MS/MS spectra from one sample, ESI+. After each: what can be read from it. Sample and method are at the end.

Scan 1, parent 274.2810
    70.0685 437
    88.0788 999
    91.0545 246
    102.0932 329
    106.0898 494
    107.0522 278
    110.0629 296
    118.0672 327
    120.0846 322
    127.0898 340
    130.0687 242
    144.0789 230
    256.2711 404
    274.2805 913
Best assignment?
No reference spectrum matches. Formula: undetermined. Precursor loses H2O to 256.2711. Observed at 1.0 min.

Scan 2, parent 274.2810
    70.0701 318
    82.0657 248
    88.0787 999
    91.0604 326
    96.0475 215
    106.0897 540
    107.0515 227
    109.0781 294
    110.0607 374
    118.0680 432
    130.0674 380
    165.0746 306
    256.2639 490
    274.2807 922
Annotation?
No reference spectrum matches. Formula: undetermined. Observed at 1.0 min.

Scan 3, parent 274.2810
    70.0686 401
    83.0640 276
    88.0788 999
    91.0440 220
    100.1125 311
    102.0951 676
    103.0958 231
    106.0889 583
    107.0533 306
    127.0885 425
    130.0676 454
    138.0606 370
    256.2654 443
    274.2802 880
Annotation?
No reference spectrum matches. Formula: undetermined. Observed at 1.0 min.

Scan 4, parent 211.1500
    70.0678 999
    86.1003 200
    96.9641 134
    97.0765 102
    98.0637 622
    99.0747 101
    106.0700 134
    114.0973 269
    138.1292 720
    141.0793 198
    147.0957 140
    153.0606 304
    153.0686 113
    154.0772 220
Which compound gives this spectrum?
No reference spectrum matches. Formula: undetermined. Observed at 1.1 min.

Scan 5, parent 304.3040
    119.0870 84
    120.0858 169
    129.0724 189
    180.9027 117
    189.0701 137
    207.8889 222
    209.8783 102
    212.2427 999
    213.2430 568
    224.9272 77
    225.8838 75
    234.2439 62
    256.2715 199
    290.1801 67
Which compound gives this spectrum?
Best ion formula, uncertain: C21H38N+. A better scan would help confirm this. Much of the strong signal is not assigned to this ion. Observed at 1.3 min.

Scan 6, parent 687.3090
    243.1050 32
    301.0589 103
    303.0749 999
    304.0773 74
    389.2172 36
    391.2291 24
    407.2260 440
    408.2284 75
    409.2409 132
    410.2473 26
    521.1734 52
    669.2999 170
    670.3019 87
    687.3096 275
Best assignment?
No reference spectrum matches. Candidate ion formulas, none certain: C40H44N2NaO7+ (score 0.52, explains 95%); C42H43N2O7+ (score 0.19, explains 92%); C37H43N4O9+ (score 0.12, explains 92%). If right, neutral C40H44N2O7, [M+Na]+. Assuming C40H44N2NaO7+: peaks explained: 669.2999 C40H42N2NaO6+, 407.2260 C26H31O4+, 303.0749 C16H12N2NaO3+. Precursor loses H2O to 669.2999. Observed at 1.3 min.

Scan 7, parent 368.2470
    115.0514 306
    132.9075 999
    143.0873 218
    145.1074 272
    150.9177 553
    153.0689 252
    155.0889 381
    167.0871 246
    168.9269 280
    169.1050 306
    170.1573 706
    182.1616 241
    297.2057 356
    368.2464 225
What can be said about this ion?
Best ion formula, uncertain: C20H34NO5+. A better scan would help confirm this. Much of the strong signal is not assigned to this ion. Observed at 1.3 min.

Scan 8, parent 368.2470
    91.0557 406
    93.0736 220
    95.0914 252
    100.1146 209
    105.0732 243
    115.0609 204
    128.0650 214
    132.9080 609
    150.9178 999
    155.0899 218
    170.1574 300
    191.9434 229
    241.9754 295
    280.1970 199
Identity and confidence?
Best ion formula, uncertain: C20H34NO5+. A better scan would help confirm this. Much of the strong signal is not assigned to this ion. Observed at 1.3 min.

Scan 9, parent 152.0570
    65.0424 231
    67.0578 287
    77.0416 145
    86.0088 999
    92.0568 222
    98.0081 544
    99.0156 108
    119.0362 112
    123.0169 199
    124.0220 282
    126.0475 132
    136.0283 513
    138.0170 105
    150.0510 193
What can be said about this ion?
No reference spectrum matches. Formula: undetermined. Low-mass fragments fit 119.0362 C5H3N4+. Observed at 1.4 min.

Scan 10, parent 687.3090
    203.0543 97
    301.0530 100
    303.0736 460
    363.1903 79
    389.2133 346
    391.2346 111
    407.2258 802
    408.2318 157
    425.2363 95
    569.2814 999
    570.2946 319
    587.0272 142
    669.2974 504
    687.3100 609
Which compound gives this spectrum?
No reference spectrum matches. Candidate ion formulas, none certain: C37H43N4O9+ (score 0.08, explains 86%). Precursor loses H2O to 669.2974. Observed at 1.4 min.

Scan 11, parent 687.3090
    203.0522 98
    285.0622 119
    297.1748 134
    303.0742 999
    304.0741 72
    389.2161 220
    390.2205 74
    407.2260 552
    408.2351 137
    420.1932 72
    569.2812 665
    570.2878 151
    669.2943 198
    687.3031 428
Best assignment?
Main product ions: 569.2812 C32H41O9+, 303.0742 C12H15O9+. [M+Na]+ of C34H48O13; a weak lead is CC1CCCC=CC=CC(O)CC(O)CC=CC=CC(OC2OC(COC(=O)CCC(=O)O)C(O)C(O)C2O)CC=CC=CC(=O)O1 or something close to it. Observed at 1.4 min.
Structure candidates for C34H48O13 [M+Na]+, most likely first: CC1CCCC=CC=CC(O)CC(O)CC=CC=CC(OC2OC(COC(=O)CCC(=O)O)C(O)C(O)C2O)CC=CC=CC(=O)O1 (26%); Macrolactin W, CC1CCCC=CC=CC(O)CC(O)CC=CC=CC(OC(=O)CCC(=O)OC2OC(CO)C(O)C(O)C2O)CC=CC=CC(=O)O1 (4%); something else (70%)

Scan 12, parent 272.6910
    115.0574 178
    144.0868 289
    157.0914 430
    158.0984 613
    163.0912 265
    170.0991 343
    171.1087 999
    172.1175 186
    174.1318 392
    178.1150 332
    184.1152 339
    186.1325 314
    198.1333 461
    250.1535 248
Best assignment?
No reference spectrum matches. Formula: undetermined. Observed at 1.4 min.

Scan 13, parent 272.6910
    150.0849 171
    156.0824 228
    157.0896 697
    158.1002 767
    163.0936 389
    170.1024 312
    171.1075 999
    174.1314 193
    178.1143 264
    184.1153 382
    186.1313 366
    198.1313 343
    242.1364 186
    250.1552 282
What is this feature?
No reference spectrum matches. Formula: undetermined. Observed at 1.5 min.

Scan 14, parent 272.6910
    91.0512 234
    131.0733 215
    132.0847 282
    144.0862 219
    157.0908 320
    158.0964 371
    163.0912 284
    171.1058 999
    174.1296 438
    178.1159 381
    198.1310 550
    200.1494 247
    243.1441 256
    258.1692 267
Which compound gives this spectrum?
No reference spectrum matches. Formula: undetermined. Observed at 1.5 min.

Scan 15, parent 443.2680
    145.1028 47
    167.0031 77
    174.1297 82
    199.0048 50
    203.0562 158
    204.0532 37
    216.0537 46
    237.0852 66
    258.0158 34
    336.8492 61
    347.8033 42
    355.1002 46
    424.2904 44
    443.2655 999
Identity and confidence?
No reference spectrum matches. Formula: undetermined. Low-mass fragments fit 174.1297 C12H16N+, 145.1028 C11H13+. Observed at 1.5 min.

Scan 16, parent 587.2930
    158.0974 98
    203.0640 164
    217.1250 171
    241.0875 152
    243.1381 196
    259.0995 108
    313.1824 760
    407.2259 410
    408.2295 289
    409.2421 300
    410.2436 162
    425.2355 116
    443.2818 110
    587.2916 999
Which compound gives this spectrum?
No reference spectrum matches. Formula: undetermined. Precursor loses C6H12O6 to 407.2259. Low-mass fragments fit 158.0974 C11H12N+. Observed at 1.5 min.

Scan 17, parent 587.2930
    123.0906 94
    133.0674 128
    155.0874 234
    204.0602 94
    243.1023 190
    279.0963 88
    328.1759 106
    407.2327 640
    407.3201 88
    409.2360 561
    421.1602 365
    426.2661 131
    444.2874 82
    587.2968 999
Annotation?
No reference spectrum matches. Formula: undetermined. Low-mass fragments fit 155.0874 C12H11+. Observed at 1.5 min.

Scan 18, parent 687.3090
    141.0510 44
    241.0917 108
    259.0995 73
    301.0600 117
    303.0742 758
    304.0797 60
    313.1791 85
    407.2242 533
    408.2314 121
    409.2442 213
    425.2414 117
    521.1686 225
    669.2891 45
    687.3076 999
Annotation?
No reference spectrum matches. Candidate ion formulas, none certain: C37H43N4O9+ (score 0.14, explains 97%). Observed at 1.7 min.

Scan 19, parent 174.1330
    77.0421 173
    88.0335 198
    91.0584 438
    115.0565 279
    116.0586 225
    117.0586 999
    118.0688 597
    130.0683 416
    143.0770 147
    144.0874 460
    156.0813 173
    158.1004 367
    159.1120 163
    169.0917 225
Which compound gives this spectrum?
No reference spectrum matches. Formula: undetermined. Precursor loses C4H8 to 118.0688. Observed at 1.7 min.

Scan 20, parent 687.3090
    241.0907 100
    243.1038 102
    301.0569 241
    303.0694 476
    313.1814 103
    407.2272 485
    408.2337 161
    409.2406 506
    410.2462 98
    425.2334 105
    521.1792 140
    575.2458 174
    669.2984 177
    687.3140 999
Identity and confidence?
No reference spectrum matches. Candidate ion formulas, none certain: C40H44N2NaO7+ (score 0.13, explains 95%). Precursor loses H2O to 669.2984. Observed at 1.7 min.

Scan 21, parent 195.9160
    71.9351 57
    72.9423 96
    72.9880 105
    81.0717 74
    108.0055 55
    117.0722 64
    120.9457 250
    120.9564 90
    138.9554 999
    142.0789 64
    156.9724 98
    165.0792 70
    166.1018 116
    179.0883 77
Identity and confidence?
Reads as inorganic or metal-containing ion. A better scan would help confirm this. Observed at 1.7 min.

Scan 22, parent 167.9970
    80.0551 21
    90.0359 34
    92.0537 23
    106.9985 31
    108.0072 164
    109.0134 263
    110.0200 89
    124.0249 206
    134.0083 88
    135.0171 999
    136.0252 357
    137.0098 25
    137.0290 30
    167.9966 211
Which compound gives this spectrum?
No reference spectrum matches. Candidate ion formulas, none certain: C3H6NO5S+ (score 0.50, explains 54%). Assuming C3H6NO5S+: fragment formulas: 136.0252 C3H6NO5+, 124.0249 C2H6NO5+, 109.0134 C2H5O5+. Observed at 1.7 min.

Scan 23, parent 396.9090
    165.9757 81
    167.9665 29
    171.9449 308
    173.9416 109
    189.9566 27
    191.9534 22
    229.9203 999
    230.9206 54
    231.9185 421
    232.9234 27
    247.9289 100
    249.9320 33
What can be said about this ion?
Reads as inorganic or metal-containing ion. Observed at 1.7 min.

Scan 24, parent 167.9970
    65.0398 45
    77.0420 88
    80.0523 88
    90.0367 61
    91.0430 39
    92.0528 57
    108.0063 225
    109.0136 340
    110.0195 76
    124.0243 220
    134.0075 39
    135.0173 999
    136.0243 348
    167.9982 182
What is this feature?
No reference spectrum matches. Candidate ion formulas, none certain: C3H6NO5S+ (score 0.47, explains 56%). Observed at 1.7 min.

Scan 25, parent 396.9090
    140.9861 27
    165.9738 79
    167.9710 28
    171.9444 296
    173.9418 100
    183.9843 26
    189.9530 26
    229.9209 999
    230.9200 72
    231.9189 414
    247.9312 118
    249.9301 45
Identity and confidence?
Reads as inorganic or metal-containing ion. Observed at 1.7 min.

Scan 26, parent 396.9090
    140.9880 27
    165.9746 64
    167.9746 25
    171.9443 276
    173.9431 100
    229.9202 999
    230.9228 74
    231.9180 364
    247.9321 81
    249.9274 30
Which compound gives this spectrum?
Reads as inorganic or metal-containing ion. Observed at 1.7 min.

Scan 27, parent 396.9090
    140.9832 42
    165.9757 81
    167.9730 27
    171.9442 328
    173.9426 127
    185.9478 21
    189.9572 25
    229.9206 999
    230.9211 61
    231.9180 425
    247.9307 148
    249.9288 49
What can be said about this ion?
Reads as inorganic or metal-containing ion. Observed at 1.8 min.

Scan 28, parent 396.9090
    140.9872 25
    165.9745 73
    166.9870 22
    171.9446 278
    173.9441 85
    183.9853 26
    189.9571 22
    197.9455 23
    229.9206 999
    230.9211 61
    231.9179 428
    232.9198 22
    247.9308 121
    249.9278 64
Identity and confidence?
Reads as inorganic or metal-containing ion. Observed at 1.8 min.

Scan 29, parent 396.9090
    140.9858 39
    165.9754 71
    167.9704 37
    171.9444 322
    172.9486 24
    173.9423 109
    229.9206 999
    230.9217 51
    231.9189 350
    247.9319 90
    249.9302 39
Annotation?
Reads as inorganic or metal-containing ion. Observed at 1.8 min.

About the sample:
Organism: Bacillus velezensis
Acquired on: Xevo G2 Q-Tof
Preparation in this study: Extracts from agar cultures analysed by LC-MS on a Xevo G2 Q-Tof, centroid data; three injections per sample.
Sample metadata: treatment: monoculture (no co-culture partner); medium: PDA
Dataset: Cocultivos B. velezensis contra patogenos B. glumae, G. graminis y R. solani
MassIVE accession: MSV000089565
